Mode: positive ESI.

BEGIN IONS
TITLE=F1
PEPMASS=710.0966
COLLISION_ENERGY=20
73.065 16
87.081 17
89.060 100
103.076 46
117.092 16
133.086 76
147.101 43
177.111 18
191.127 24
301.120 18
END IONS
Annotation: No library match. Formula: undetermined. Small ions: 89.060 C4H9O2+. The spectrum may be mixed. Observed at 184 s.

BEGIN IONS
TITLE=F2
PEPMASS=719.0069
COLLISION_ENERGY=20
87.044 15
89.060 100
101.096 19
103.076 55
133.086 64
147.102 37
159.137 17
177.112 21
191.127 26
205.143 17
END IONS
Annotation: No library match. Formula: undetermined. Small ions: 89.060 C4H9O2+, 87.044 C4H7O2+. The spectrum may be mixed. Observed at 185 s.

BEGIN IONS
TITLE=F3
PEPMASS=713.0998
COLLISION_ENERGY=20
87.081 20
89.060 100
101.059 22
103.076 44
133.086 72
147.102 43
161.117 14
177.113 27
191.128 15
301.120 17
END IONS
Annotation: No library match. Ranked ion formulas (unconfirmed): C32H25O19+ (score 0.39, explains 94%). Small ions: 89.060 C4H9O2+. The spectrum may be mixed. Observed at 187 s.

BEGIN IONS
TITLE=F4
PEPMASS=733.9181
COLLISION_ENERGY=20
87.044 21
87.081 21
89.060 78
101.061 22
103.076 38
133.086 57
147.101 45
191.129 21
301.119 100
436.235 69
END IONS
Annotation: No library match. Formula: undetermined. Small ions: 89.060 C4H9O2+, 87.044 C4H7O2+. The spectrum may be mixed. Observed at 189 s.

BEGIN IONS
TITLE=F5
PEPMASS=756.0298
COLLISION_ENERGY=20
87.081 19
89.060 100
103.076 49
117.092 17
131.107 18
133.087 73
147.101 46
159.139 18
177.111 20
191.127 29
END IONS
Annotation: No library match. Formula: undetermined. Small ions: 89.060 C4H9O2+. The spectrum may be mixed. Observed at 190 s.

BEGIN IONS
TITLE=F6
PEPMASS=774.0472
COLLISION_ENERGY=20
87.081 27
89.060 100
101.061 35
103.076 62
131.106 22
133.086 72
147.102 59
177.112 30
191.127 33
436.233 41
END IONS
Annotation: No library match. Formula: undetermined. Small ions: 89.060 C4H9O2+. The spectrum may be mixed. Observed at 192 s.

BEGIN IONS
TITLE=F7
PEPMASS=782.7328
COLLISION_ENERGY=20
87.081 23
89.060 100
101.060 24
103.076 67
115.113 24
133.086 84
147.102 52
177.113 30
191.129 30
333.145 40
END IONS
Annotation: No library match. Formula: undetermined. Small ions: 89.060 C4H9O2+. The spectrum may be mixed. Observed at 199 s.

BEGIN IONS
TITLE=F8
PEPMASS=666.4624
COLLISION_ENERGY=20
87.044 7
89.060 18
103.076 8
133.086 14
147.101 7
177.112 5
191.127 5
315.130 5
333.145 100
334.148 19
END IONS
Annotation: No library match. Formula: undetermined. Small ions: 89.060 C4H9O2+, 87.044 C4H7O2+. The spectrum may be mixed. Observed at 204 s.

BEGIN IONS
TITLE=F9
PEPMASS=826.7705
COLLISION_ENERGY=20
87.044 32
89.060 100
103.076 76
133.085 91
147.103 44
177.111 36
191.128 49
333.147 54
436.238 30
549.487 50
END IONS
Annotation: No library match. Formula: undetermined. Small ions: 89.060 C4H9O2+, 87.044 C4H7O2+. The spectrum may be mixed. Observed at 204 s.

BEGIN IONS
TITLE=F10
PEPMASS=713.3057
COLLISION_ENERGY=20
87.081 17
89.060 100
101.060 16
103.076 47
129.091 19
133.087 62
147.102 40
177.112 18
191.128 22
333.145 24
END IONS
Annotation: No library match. Formula: undetermined. Small ions: 89.060 C4H9O2+. The spectrum may be mixed. Observed at 205 s.

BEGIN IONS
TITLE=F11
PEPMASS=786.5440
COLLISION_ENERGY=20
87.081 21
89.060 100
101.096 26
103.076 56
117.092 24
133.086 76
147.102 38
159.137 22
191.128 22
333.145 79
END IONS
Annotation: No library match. Formula: undetermined. Small ions: 89.060 C4H9O2+. The spectrum may be mixed. Observed at 205 s.

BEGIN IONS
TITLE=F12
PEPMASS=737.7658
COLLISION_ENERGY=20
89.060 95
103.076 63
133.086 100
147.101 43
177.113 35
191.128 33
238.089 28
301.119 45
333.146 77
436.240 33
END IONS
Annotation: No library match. Formula: undetermined. Small ions: 89.060 C4H9O2+. The spectrum may be mixed. Observed at 207 s.

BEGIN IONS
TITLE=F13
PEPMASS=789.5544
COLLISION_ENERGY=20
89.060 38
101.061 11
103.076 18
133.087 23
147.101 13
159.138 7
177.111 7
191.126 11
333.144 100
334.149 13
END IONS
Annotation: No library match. Formula: undetermined. Small ions: 89.060 C4H9O2+. The spectrum may be mixed. Observed at 207 s.

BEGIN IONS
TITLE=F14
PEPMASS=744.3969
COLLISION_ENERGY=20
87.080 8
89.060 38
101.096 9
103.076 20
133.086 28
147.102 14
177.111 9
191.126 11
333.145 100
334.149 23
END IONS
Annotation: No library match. Ranked ion formulas (unconfirmed): C40H58NO12+ (score 0.15, explains 100%). Small ions: 89.060 C4H9O2+. The spectrum may be mixed. Observed at 207 s.

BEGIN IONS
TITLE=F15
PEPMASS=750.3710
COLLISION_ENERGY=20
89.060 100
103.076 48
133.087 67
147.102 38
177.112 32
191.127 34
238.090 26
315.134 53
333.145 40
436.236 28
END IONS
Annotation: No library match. Formula: undetermined. Small ions: 89.060 C4H9O2+. The spectrum may be mixed. Observed at 208 s.

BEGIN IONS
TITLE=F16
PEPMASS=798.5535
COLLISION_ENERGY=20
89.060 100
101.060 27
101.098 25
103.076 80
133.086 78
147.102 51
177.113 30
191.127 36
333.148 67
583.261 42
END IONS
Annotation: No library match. Formula: undetermined. Small ions: 89.060 C4H9O2+. The spectrum may be mixed. Observed at 208 s.

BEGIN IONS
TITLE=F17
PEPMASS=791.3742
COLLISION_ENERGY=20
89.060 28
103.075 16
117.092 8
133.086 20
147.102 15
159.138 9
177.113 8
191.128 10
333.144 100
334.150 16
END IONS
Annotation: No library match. Formula: undetermined. Small ions: 89.060 C4H9O2+. The spectrum may be mixed. Observed at 210 s.

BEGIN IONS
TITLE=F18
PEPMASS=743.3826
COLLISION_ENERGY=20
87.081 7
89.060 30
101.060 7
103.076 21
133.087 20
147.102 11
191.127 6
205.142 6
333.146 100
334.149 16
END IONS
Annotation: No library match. Formula: undetermined. Small ions: 89.060 C4H9O2+. The spectrum may be mixed. Observed at 213 s.

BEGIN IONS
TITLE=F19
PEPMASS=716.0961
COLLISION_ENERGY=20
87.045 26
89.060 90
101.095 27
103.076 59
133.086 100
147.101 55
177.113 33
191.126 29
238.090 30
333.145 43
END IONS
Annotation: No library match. Formula: undetermined. Small ions: 89.060 C4H9O2+, 87.045 C4H7O2+. The spectrum may be mixed. Observed at 213 s.

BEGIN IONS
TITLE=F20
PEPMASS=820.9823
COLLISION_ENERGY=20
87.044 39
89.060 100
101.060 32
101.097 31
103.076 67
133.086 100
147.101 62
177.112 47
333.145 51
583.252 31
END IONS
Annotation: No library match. Formula: undetermined. Small ions: 89.060 C4H9O2+, 87.044 C4H7O2+. The spectrum may be mixed. Observed at 214 s.

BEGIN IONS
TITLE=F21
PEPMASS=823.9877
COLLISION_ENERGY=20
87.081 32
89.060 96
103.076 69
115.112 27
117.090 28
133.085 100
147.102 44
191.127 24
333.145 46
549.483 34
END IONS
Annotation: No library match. Formula: undetermined. Small ions: 89.060 C4H9O2+. The spectrum may be mixed. Observed at 214 s.

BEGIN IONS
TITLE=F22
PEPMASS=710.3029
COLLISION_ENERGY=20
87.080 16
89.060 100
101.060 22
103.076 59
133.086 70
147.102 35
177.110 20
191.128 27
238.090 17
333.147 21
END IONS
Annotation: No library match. Ranked ion formulas (unconfirmed): C34H48NO15+ (score 0.30, explains 94%). Small ions: 89.060 C4H9O2+. The spectrum may be mixed. Observed at 216 s.

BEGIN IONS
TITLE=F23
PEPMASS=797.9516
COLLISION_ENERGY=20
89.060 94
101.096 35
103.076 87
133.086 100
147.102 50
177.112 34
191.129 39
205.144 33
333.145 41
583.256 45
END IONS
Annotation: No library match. Formula: undetermined. Small ions: 89.060 C4H9O2+. The spectrum may be mixed. Observed at 217 s.

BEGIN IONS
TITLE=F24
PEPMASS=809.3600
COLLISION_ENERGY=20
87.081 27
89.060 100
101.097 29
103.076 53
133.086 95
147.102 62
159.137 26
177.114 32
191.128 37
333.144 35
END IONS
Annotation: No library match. Formula: undetermined. Small ions: 89.060 C4H9O2+. The spectrum may be mixed. Observed at 217 s.

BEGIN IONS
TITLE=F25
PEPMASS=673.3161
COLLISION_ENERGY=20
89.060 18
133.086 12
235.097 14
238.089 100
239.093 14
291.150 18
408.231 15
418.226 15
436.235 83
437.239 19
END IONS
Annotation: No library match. Formula: undetermined. Small ions: 89.060 C4H9O2+. Observed at 218 s.

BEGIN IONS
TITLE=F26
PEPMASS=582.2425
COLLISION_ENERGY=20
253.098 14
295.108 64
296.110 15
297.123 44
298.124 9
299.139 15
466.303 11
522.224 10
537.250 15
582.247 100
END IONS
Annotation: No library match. Formula: undetermined. Losses from the precursor: C2H4O2 to 522.224. Observed at 219 s.

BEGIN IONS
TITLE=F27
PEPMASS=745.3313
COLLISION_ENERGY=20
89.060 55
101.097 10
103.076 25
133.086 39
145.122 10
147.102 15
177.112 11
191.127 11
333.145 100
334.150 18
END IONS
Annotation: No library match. Formula: undetermined. Small ions: 89.060 C4H9O2+. The spectrum may be mixed. Observed at 219 s.

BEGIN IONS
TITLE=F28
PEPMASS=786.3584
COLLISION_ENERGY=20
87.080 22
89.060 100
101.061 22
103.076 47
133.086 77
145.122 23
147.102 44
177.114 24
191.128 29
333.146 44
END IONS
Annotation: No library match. Formula: undetermined. Small ions: 89.060 C4H9O2+. The spectrum may be mixed. Observed at 220 s.

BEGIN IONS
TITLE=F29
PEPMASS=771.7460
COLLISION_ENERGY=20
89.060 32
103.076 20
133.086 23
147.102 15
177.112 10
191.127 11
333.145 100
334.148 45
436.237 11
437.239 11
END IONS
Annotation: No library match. Formula: undetermined. Small ions: 89.060 C4H9O2+. The spectrum may be mixed. Observed at 221 s.

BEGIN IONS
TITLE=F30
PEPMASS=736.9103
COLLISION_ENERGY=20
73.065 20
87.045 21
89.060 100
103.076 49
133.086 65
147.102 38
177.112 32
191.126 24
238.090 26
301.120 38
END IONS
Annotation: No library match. Formula: undetermined. Small ions: 89.060 C4H9O2+, 87.045 C4H7O2+. The spectrum may be mixed. Observed at 222 s.

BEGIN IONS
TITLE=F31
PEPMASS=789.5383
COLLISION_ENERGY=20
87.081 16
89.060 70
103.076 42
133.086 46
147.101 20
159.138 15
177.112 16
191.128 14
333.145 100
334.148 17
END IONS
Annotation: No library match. Formula: undetermined. Small ions: 89.060 C4H9O2+. The spectrum may be mixed. Observed at 222 s.

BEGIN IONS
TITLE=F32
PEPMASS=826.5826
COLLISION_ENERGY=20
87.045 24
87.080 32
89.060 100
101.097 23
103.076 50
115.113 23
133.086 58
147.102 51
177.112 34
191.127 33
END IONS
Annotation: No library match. Formula: undetermined. Small ions: 89.060 C4H9O2+, 87.045 C4H7O2+. The spectrum may be mixed. Observed at 222 s.

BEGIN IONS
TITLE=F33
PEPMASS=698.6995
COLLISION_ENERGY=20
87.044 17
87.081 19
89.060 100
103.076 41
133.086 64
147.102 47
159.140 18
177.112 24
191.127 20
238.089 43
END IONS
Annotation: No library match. Formula: undetermined. Small ions: 89.060 C4H9O2+, 87.044 C4H7O2+. The spectrum may be mixed. Observed at 223 s.

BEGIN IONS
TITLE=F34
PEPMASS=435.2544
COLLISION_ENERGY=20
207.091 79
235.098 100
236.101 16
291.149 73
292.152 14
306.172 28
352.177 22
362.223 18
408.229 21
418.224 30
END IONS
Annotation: [M+H]+ of C24H30N6O2; a weak lead is CCCCC(=O)N(Cc1ccc(-c2ccccc2-c2nn[nH]n2)cc1)C(C(N)=O)C(C)C or something close to it. Likely class: Carboxylic acids and derivatives. Estimated probability 0.52. Observed at 224 s.
Possible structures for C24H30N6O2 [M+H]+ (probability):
0.41 CCCCC(=O)N(Cc1ccc(-c2ccccc2-c2nn[nH]n2)cc1)C(C(N)=O)C(C)C
0.59 none of these
Peak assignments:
418.224 C24H28N5O2+ loss of NH3
362.223 C23H28N3O+ loss of CH3N3O
352.177 C19H22N5O2+ loss of C5H9N
306.172 C18H20N5+
291.149 C19H19N2O+
235.098 C14H11N4+
207.091 C14H11N2+

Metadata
Source: Homo sapiens
Mass spectrometer: Bruker Impact II QqTOF
Preparation in this study: Serum extracted with methanol and methyl tert-butyl ether, polar phase reconstituted in acetonitrile/water; HILIC (SeQuant ZIC-pHILIC) LC-MS/MS on Bruker Impact II QqTOF, data-dependent acquisition, positive mode.
Material: serum
Clinical group: compensated NAFLD-related cirrhosis
Method: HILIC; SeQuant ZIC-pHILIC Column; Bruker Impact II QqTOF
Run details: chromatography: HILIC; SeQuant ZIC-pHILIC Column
Study: Cirrhosis-related metabolomics study
